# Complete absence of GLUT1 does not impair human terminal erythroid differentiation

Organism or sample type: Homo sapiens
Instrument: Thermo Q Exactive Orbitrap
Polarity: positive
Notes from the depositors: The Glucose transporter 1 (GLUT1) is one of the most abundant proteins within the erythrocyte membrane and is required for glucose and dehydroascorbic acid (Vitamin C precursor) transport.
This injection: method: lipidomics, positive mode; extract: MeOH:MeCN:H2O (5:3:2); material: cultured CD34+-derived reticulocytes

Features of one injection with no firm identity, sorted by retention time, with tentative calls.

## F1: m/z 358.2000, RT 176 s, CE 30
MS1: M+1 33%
74.0607 (6), 89.0888 (5), 90.9838 (6), 92.1011 (21), 106.8439 (5), 135.0804 (24, C9H11O+), 161.0961 (13, C11H13O+), 191.1064 (100, C12H15O2+), 358.2000 (15, C21H28NO4+ (precursor))
What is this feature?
[M+NH4]+ of C21H24O4, probably Bisphenol A diglycidyl ether, CC(C)(c1ccc(OCC2CO2)cc1)c1ccc(OCC2CO2)cc1. Estimated probability 0.87.
Candidates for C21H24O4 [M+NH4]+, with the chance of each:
Bisphenol A diglycidyl ether, CC(C)(c1ccc(OCC2CO2)cc1)c1ccc(OCC2CO2)cc1, p=0.87
not listed, p=0.13

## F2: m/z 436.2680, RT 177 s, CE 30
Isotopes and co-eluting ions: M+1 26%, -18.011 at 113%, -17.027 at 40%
92.1028 (21), 117.0553 (5, C5H9O3+), 135.0803 (34, C9H11O+), 156.8331 (5), 166.9413 (5), 209.1171 (100, C12H17O3+)
Best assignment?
[M+NH4]+ of C24H34O6, probably CC(C)OCC(O)COc1ccc(C(C)(C)c2ccc(OCC(O)CO)cc2)cc1. Estimated probability 0.77.
Candidates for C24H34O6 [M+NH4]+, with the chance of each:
CC(C)OCC(O)COc1ccc(C(C)(C)c2ccc(OCC(O)CO)cc2)cc1, p=0.77
not listed, p=0.23

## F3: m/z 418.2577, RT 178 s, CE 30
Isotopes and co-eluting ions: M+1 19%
92.1020 (11), 117.0549 (17, C5H9O3+), 126.9170 (8), 131.8340 (8), 135.0800 (49, C9H11O+), 173.0950 (9), 191.1064 (100, C12H15O2+), 209.1175 (46, C12H17O3+), 292.8600 (9), 413.8300 (9)
Identity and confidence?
Tentative composition C24H36NO5+. This ion alone may not settle the call. Estimated probability 0.50.

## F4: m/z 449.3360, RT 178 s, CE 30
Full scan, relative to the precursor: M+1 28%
56.9493 (4), 59.0612 (100, C2H7N2+), 78.0194 (4, CH4NO3+), 102.0644 (5), 134.0749 (5), 138.0899 (5), 160.9868 (5), 171.0035 (5), 205.8642 (5)
What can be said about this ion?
Tentative composition C26H45N2O4+. This scan alone may not settle the call. Estimated probability 0.70.

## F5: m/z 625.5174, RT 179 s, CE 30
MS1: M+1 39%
55.0552 (63, C4H7+), 67.0549 (47, C5H7+), 69.0707 (51, C5H9+), 81.0705 (75, C6H9+), 91.0548 (66, C7H7+), 95.0859 (100, C7H11+), 119.0854 (54, C9H11+), 121.1011 (53, C9H13+), 339.2885 (68), 447.4829 (48)
Which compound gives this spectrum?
C41H69O4+; most likely C41H70O5 as [M+H-H2O]+. No structure assigned. Estimated probability 0.86.

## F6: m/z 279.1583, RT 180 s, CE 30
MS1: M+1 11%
57.0706 (9, C4H9+), 71.0863 (5, C5H11+), 98.9757 (30), 116.9861 (9), 134.9965 (5), 149.0233 (100, C8H5O3+), 153.9672 (5), 158.9725 (5), 176.9830 (6), 177.0436 (8)
Identity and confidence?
Tentatively MEHP, CCCCC(CC)COC(=O)c1ccccc1C(=O)O (C16H22O4, [M+H]+). Estimated probability 0.55.
Candidates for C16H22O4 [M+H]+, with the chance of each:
MEHP, CCCCC(CC)COC(=O)c1ccccc1C(=O)O, p=0.55
Dibutyl phthalate, CCCCOC(=O)c1ccccc1C(=O)OCCCC, p=0.08
Octyl hydrogen phthalate, CCCCCCCCOC(=O)c1ccccc1C(=O)O, p=0.06
Diisobutyl phthalate, CC(C)COC(=O)c1ccccc1C(=O)OCC(C)C, p=0.04
not listed, p=0.27

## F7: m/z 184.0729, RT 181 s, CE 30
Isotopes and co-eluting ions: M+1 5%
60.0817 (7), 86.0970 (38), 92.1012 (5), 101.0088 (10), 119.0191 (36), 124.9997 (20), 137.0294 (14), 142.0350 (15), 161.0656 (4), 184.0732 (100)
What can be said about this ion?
The ion is C5H15NO4P+. Possibly formed in the source.

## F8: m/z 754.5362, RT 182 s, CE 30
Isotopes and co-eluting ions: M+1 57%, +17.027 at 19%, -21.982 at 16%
57.0707 (27, C4H9+), 71.0863 (56, C5H11+), 79.0547 (29, C6H7+), 83.0861 (36, C6H11+), 85.1020 (42, C6H13+), 92.1050 (37), 95.0857 (32, C7H11+), 184.0731 (100, C5H15NO4P+), 327.2895 (65, C20H39O3+), 613.5170 (95)
Identity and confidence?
Tentative composition C42H77NO8P+. Estimated probability 0.70.

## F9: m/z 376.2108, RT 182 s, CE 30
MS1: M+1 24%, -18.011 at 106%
52.0161 (6), 92.1000 (13), 92.1059 (17), 135.0803 (71, C9H11O+), 161.0961 (12, C11H13O+), 169.8916 (7), 182.8304 (7), 191.1064 (100, C12H15O2+), 209.1170 (70, C12H17O3+)
What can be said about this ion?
[M+NH4]+ of C21H26O5, probably Bisphenol A (2,3-dihydroxypropyl) glycidyl ether, CC(C)(c1ccc(OCC(O)CO)cc1)c1ccc(OCC2CO2)cc1. Estimated probability 0.87.
Candidates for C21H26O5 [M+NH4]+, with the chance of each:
Bisphenol A (2,3-dihydroxypropyl) glycidyl ether, CC(C)(c1ccc(OCC(O)CO)cc1)c1ccc(OCC2CO2)cc1, p=0.87
not listed, p=0.13

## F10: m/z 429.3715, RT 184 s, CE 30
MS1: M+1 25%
57.0707 (18, C4H9+), 71.0863 (20, C5H11+), 92.1008 (27), 92.1070 (14), 163.1115 (19, C11H15O+), 165.0910 (100, C10H13O2+), 177.0914 (11, C11H13O2+), 191.1059 (14), 205.1217 (15), 429.3734 (24, C29H49O2+ (precursor))
What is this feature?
Tentative composition C29H49O2+. Estimated probability 0.70.

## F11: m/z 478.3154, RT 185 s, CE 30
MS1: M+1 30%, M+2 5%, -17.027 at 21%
59.0612 (7), 75.0446 (6, C3H7O2+), 88.1127 (31), 92.1023 (5), 117.0549 (6, C5H9O3+), 117.0907 (6, C6H13O2+), 135.0806 (47, C9H11O+), 209.1170 (100, C12H17O3+), 251.1638 (20), 387.2161 (5)
What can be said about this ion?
Tentative composition C27H44NO6+. Estimated probability 0.81.

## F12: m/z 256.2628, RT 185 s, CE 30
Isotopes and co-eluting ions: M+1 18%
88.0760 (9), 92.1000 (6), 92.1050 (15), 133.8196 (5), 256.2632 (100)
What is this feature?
Tentative composition C16H34NO+.

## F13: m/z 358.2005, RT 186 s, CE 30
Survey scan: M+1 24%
74.0606 (6), 92.0998 (6), 92.1057 (10), 135.0802 (23, C9H11O+), 161.0954 (22), 191.1064 (100, C12H15O2+), 202.9296 (4), 292.8492 (5), 338.7767 (5), 358.2005 (15, C21H28NO4+ (precursor))
Best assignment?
[M+NH4]+ of C21H24O4, probably Bisphenol A diglycidyl ether, CC(C)(c1ccc(OCC2CO2)cc1)c1ccc(OCC2CO2)cc1. This scan alone may not settle the call. Estimated probability 0.87.
Candidates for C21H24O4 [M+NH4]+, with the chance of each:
Bisphenol A diglycidyl ether, CC(C)(c1ccc(OCC2CO2)cc1)c1ccc(OCC2CO2)cc1, p=0.87
not listed, p=0.13

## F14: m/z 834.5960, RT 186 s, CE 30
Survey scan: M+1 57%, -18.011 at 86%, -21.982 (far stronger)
86.0972 (100, C5H12N+), 92.1031 (44), 146.9814 (80, C2H5NaO4P+), 162.9560 (58), 184.0730 (64), 411.3305 (21), 651.5305 (75), 656.3346 (22), 769.7556 (23), 775.5024 (49)
Annotation?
C46H86NNaO8P+; most likely C46H86NO8P as [M+Na]+. No structure assigned. This scan alone may not settle the call. Estimated probability 0.74.

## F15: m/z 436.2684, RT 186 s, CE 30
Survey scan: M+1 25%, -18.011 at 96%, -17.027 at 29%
77.0999 (3), 92.1014 (6), 92.1064 (4), 117.0546 (7, C5H9O3+), 133.9133 (3), 135.0804 (38, C9H11O+), 187.9247 (3), 209.1171 (100, C12H17O3+), 212.1013 (3), 247.8661 (4)
What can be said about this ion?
[M+NH4]+ of C24H34O6, probably CC(C)OCC(O)COc1ccc(C(C)(C)c2ccc(OCC(O)CO)cc2)cc1. Likely class: Benzene and substituted derivatives. Estimated probability 0.78.
Candidates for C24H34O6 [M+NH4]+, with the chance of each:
CC(C)OCC(O)COc1ccc(C(C)(C)c2ccc(OCC(O)CO)cc2)cc1, p=0.78
not listed, p=0.22
